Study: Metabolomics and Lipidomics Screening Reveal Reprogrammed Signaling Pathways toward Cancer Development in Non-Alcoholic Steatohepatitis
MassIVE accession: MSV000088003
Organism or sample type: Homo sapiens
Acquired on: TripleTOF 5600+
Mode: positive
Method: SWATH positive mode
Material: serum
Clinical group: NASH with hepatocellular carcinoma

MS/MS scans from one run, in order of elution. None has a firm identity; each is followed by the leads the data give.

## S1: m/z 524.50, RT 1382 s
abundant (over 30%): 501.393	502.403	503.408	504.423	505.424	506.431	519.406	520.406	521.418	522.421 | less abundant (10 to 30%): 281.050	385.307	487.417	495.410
Reads as siloxane background ion. This scan alone may not settle the call. (p = 0.93)

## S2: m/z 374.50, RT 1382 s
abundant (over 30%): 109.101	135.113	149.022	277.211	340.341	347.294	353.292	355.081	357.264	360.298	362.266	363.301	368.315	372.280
Reads as siloxane background ion. This scan alone may not settle the call. (p = 0.93)

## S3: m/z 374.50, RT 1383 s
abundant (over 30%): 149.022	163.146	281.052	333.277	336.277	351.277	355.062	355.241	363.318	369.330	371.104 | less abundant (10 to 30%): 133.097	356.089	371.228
Reads as siloxane background ion. This scan alone may not settle the call. (p = 0.93)

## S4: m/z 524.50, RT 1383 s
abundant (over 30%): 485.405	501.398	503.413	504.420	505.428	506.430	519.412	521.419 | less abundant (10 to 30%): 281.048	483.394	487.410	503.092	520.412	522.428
Reads as siloxane background ion. This scan alone may not settle the call. (p = 0.93)

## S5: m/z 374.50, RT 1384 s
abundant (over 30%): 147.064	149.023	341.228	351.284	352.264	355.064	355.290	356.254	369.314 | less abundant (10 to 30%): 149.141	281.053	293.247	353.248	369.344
Reads as siloxane background ion. This scan alone may not settle the call. (p = 0.93)

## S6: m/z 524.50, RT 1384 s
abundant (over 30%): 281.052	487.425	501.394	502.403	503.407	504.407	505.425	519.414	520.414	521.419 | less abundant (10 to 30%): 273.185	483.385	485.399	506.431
Reads as siloxane background ion. This scan alone may not settle the call. (p = 0.93)

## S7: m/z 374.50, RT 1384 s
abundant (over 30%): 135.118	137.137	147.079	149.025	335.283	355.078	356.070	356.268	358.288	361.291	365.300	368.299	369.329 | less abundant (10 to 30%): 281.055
Reads as siloxane background ion. This scan alone may not settle the call. (p = 0.93)

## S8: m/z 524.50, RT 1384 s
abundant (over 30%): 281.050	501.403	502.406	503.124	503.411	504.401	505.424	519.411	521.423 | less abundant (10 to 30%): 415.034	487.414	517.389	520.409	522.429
Reads as siloxane background ion. This scan alone may not settle the call. (p = 0.93)

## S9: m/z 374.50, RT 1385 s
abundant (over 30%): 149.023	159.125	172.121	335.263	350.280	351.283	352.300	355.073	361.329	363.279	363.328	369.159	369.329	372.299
Reads as siloxane background ion. This scan alone may not settle the call. (p = 0.93)

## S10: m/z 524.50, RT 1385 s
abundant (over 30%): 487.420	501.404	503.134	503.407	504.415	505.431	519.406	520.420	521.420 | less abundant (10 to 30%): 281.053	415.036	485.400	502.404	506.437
Reads as siloxane background ion. This scan alone may not settle the call. (p = 0.93)

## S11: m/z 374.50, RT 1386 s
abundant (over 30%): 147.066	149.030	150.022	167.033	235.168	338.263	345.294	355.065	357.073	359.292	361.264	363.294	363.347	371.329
Reads as siloxane background ion. This scan alone may not settle the call. (p = 0.93)

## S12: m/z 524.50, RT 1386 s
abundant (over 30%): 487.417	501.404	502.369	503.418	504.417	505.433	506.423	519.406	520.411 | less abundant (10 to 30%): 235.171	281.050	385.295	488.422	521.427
Reads as siloxane background ion. This scan alone may not settle the call. (p = 0.93)

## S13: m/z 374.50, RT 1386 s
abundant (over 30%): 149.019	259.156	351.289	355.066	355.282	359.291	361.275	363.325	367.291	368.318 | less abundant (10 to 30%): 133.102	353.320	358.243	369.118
Reads as siloxane background ion. This scan alone may not settle the call. (p = 0.93)

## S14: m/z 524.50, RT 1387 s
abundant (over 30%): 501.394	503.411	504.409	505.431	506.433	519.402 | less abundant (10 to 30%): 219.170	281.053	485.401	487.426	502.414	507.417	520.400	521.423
Reads as siloxane background ion. This scan alone may not settle the call. (p = 0.93)

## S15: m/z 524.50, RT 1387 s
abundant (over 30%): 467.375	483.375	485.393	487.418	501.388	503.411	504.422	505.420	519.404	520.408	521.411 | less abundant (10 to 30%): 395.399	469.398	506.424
Reads as siloxane background ion. This scan alone may not settle the call. (p = 0.93)

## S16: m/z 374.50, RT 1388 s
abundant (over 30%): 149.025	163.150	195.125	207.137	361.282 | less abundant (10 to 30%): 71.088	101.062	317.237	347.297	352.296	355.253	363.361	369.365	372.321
Reads as siloxane background ion. This scan alone may not settle the call. (p = 0.93)

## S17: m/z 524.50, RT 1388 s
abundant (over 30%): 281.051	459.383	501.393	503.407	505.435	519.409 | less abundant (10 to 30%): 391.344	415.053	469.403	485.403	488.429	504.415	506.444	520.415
Reads as siloxane background ion. This scan alone may not settle the call. (p = 0.93)

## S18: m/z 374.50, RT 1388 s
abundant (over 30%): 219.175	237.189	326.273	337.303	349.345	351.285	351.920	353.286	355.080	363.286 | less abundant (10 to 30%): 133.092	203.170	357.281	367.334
Reads as siloxane background ion. This scan alone may not settle the call. (p = 0.93)

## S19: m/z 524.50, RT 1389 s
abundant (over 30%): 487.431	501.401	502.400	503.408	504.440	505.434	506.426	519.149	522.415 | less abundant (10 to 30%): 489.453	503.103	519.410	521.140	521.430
Reads as siloxane background ion. This scan alone may not settle the call. (p = 0.93)

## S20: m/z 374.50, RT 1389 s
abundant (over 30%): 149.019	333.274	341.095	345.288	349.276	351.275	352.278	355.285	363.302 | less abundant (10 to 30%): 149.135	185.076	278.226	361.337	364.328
Reads as siloxane background ion. This scan alone may not settle the call. (p = 0.93)

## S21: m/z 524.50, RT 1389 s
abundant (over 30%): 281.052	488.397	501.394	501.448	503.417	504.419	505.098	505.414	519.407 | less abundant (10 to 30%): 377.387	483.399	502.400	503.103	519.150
Reads as siloxane background ion. This scan alone may not settle the call. (p = 0.93)

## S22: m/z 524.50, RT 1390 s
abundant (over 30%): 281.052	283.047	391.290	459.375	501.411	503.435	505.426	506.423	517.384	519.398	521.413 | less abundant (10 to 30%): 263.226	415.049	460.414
Reads as siloxane background ion. This scan alone may not settle the call. (p = 0.93)

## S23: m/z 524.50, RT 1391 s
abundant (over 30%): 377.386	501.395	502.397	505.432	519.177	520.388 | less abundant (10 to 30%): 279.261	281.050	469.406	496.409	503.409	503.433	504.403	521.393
Reads as siloxane background ion. This scan alone may not settle the call. (p = 0.93)

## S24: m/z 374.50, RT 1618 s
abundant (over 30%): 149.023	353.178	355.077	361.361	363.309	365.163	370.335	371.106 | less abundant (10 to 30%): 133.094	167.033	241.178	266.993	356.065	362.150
Reads as siloxane background ion. This scan alone may not settle the call. (p = 0.93)

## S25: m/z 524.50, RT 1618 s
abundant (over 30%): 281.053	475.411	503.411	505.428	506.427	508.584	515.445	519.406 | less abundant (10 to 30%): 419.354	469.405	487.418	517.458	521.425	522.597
Reads as siloxane background ion. This scan alone may not settle the call. (p = 0.93)

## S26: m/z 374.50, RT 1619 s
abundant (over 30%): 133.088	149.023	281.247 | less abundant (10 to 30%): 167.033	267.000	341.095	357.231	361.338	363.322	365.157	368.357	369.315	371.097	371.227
Reads as siloxane background ion. This scan alone may not settle the call. (p = 0.93)

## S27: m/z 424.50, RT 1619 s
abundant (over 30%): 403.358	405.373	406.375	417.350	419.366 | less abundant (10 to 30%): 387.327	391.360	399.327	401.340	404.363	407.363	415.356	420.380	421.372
Reads as siloxane background ion. This scan alone may not settle the call. (p = 0.93)

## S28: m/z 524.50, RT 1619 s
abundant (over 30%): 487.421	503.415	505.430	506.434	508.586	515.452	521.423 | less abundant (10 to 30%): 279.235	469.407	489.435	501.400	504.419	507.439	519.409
Reads as siloxane background ion. This scan alone may not settle the call. (p = 0.93)

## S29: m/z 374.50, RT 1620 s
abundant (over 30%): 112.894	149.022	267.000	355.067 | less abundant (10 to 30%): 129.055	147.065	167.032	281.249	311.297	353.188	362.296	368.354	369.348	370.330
Reads as siloxane background ion. This scan alone may not settle the call. (p = 0.93)
